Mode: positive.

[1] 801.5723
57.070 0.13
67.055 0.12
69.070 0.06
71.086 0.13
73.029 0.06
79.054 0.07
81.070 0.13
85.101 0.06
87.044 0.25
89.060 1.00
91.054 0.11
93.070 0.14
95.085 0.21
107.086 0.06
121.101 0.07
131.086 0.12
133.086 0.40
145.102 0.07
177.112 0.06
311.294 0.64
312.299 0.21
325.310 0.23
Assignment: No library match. No formula scored well. By mass alone: 145.102 C11H13+, 131.086 C10H11+, 121.101 C9H13+, 107.086 C8H11+, 95.085 C7H11+, 93.070 C7H9+, 91.054 C7H7+, 89.060 C4H9O2+, 87.044 C4H7O2+, 85.101 C6H13+, 81.070 C6H9+, 79.054 C6H7+, 73.029 C3H5O2+, 71.086 C5H11+, 69.070 C5H9+, 67.055 C5H7+, 57.070 C4H9+. Retention time: 8.9 min.

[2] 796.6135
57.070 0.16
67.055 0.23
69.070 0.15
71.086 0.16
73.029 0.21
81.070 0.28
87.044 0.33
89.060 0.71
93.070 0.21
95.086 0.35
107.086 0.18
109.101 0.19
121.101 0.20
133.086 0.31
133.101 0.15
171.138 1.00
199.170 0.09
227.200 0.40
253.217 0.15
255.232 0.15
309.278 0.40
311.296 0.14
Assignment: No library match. No formula scored well. By mass alone: 171.138 C10H19O2+, 121.101 C9H13+, 109.101 C8H13+, 107.086 C8H11+, 95.086 C7H11+, 93.070 C7H9+, 89.060 C4H9O2+, 87.044 C4H7O2+, 81.070 C6H9+, 73.029 C3H5O2+, 71.086 C5H11+, 69.070 C5H9+, 67.055 C5H7+, 57.070 C4H9+. Retention time: 8.9 min.

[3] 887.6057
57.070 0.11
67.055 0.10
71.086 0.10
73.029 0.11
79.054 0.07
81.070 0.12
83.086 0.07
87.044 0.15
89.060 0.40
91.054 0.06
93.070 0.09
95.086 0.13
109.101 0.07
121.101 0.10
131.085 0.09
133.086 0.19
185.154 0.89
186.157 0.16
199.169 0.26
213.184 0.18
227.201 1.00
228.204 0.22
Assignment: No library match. No formula scored well. By mass alone: 131.085 C10H11+, 121.101 C9H13+, 109.101 C8H13+, 95.086 C7H11+, 93.070 C7H9+, 91.054 C7H7+, 89.060 C4H9O2+, 87.044 C4H7O2+, 83.086 C6H11+, 81.070 C6H9+, 79.054 C6H7+, 73.029 C3H5O2+, 71.086 C5H11+, 67.055 C5H7+, 57.070 C4H9+. Retention time: 8.9 min.

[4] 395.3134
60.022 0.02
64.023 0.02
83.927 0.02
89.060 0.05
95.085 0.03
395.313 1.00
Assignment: Tentatively 2-(2-hydroxyethoxy)ethyl octadecanoate, CCCCCCCCCCCCCCCCCC(=O)OCCOCCO or a related isomer (C22H44O4, [M+Na]+). (p = 0.52). Retention time: 9.0 min.
Possible structures for C22H44O4 [M+Na]+ (probability): 2-(2-hydroxyethoxy)ethyl octadecanoate, CCCCCCCCCCCCCCCCCC(=O)OCCOCCO: 52%; none of these: 48%
Peak formulas, by exact mass: 95.085 C7H11+; 395.313 C22H44NaO4+ (precursor)

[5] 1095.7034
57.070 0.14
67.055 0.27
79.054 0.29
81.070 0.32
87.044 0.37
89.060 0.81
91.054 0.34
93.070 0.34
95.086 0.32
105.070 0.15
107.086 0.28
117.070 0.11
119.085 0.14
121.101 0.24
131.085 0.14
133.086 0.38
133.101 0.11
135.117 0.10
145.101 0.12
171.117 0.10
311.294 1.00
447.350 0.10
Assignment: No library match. No formula scored well. By mass alone: 171.117 C13H15+, 145.101 C11H13+, 135.117 C10H15+, 131.085 C10H11+, 121.101 C9H13+, 119.085 C9H11+, 117.070 C9H9+, 107.086 C8H11+, 105.070 C8H9+, 95.086 C7H11+, 93.070 C7H9+, 91.054 C7H7+, 89.060 C4H9O2+, 87.044 C4H7O2+, 81.070 C6H9+, 79.054 C6H7+, 67.055 C5H7+, 57.070 C4H9+. Retention time: 9.0 min.

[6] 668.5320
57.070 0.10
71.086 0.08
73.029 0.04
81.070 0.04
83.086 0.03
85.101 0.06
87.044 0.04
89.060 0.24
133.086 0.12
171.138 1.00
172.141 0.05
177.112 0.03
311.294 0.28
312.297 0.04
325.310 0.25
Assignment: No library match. No formula scored well. By mass alone: 171.138 C10H19O2+, 89.060 C4H9O2+, 85.101 C6H13+, 71.086 C5H11+, 57.070 C4H9+. Retention time: 9.0 min.

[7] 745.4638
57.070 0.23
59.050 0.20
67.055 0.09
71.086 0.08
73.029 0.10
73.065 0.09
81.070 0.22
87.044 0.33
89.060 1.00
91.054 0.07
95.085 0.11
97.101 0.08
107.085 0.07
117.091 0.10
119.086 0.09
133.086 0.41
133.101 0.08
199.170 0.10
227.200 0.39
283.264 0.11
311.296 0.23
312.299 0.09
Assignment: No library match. Ranked ion formulas (unconfirmed): C39H70O11P+ (92% of fragment height). By mass alone: 119.086 C9H11+, 117.091 C6H13O2+, 107.085 C8H11+, 97.101 C7H13+, 95.085 C7H11+, 91.054 C7H7+, 89.060 C4H9O2+, 87.044 C4H7O2+, 81.070 C6H9+, 73.065 C4H9O+, 73.029 C3H5O2+, 71.086 C5H11+, 67.055 C5H7+, 59.050 C3H7O+, 57.070 C4H9+. Retention time: 9.0 min.

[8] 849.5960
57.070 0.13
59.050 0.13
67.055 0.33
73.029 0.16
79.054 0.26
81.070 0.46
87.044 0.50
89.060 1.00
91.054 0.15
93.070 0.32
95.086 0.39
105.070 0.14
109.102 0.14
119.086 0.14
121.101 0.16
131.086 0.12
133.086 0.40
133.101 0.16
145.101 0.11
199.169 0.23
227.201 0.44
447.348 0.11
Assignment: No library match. No formula scored well. By mass alone: 145.101 C11H13+, 131.086 C10H11+, 121.101 C9H13+, 119.086 C9H11+, 109.102 C8H13+, 105.070 C8H9+, 95.086 C7H11+, 93.070 C7H9+, 91.054 C7H7+, 89.060 C4H9O2+, 87.044 C4H7O2+, 81.070 C6H9+, 79.054 C6H7+, 73.029 C3H5O2+, 67.055 C5H7+, 59.050 C3H7O+, 57.070 C4H9+. Retention time: 9.0 min.

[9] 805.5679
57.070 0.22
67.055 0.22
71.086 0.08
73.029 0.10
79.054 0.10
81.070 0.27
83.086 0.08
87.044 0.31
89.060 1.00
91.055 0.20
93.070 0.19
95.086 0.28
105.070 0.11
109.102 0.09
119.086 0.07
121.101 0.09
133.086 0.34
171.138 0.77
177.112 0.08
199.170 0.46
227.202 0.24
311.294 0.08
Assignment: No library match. No formula scored well. By mass alone: 171.138 C10H19O2+, 121.101 C9H13+, 119.086 C9H11+, 109.102 C8H13+, 105.070 C8H9+, 95.086 C7H11+, 93.070 C7H9+, 91.055 C7H7+, 89.060 C4H9O2+, 87.044 C4H7O2+, 83.086 C6H11+, 81.070 C6H9+, 79.054 C6H7+, 73.029 C3H5O2+, 71.086 C5H11+, 67.055 C5H7+, 57.070 C4H9+. Retention time: 9.0 min.

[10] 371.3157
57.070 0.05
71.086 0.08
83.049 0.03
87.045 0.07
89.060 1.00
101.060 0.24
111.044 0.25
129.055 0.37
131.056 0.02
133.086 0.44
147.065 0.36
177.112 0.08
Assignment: Likely Di(2-ethylhexyl) adipate, CCCCC(CC)COC(=O)CCCCC(=O)OCC(CC)CCCC (C22H42O4, [M+H]+). Class: Fatty Acyls. (p = 0.85). Retention time: 9.1 min.
Possible structures for C22H42O4 [M+H]+ (probability): Di(2-ethylhexyl) adipate, CCCCC(CC)COC(=O)CCCCC(=O)OCC(CC)CCCC: 85%; none of these: 15%
Peak formulas, by exact mass: 57.070 C4H9+; 71.086 C5H11+; 87.045 C4H7O2+; 101.060 C5H9O2+; 111.044 C6H7O2+; 129.055 C6H9O3+; 147.065 C6H11O4+

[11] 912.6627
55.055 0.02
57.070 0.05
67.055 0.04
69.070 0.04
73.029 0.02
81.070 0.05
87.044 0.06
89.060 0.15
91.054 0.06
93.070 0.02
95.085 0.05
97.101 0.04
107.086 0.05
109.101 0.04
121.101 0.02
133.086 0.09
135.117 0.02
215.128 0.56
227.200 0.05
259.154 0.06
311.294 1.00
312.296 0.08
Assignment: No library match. No formula scored well. By mass alone: 91.054 C7H7+, 89.060 C4H9O2+, 87.044 C4H7O2+, 81.070 C6H9+. Retention time: 9.1 min.

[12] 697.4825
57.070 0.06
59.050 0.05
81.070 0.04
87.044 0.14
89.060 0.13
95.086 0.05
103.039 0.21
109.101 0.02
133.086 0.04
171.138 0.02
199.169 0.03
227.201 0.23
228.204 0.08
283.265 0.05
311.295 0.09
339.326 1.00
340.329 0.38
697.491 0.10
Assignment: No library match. No formula scored well. By mass alone: 103.039 C4H7O3+, 89.060 C4H9O2+, 87.044 C4H7O2+, 59.050 C3H7O+, 57.070 C4H9+. Retention time: 9.2 min.

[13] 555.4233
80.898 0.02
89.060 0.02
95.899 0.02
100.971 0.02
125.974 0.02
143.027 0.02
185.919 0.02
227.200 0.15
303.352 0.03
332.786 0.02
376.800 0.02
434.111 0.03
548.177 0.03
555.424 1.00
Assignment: Best ion formula, uncertain: C30H60NaO7+. This scan alone may not settle the call. Retention time: 9.4 min.

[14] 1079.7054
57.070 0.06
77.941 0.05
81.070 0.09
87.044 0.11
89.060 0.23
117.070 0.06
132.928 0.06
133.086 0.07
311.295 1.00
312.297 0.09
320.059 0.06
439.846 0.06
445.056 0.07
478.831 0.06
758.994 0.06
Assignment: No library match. No formula scored well. By mass alone: 117.070 C9H9+, 89.060 C4H9O2+, 87.044 C4H7O2+, 81.070 C6H9+, 57.070 C4H9+. Retention time: 9.4 min.

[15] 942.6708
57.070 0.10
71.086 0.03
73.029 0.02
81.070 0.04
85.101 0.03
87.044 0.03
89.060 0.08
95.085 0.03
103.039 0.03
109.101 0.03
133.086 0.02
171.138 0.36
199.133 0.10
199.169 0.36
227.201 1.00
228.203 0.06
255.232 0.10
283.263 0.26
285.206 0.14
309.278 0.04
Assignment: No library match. No formula scored well. By mass alone: 171.138 C10H19O2+, 89.060 C4H9O2+, 57.070 C4H9+. Retention time: 9.4 min.

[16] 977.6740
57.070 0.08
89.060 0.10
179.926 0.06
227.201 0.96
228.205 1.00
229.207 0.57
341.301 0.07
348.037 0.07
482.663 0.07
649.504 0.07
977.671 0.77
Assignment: Best ion formula, uncertain: C50H98NaO16+. Retention time: 9.5 min.

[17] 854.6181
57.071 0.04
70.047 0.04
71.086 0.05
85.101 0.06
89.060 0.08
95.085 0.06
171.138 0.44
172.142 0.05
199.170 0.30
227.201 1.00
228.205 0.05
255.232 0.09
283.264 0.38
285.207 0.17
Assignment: Best ion formula, uncertain: C44H88NO14+. (p = 0.68). Retention time: 9.5 min.
Peak formulas, by exact mass: 57.071 C4H9+; 71.086 C5H11+; 85.101 C6H13+; 89.060 C4H9O2+; 95.085 C7H11+; 171.138 C10H19O2+; 199.170 C12H23O2+; 227.201 C14H27O2+; 255.232 C16H31O2+; 283.264 C18H35O2+; 285.207 C16H29O4+

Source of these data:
Species: Homo sapiens
Mass spectrometer: Q Exactive
Run details: method: C18 RP-UHPLC Q Exactive positive; swab type: S1; extract: 90% ethanol; material: feces
Data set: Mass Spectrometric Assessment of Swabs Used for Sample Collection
Tags: Swab, metabolomics, GNPS, feces
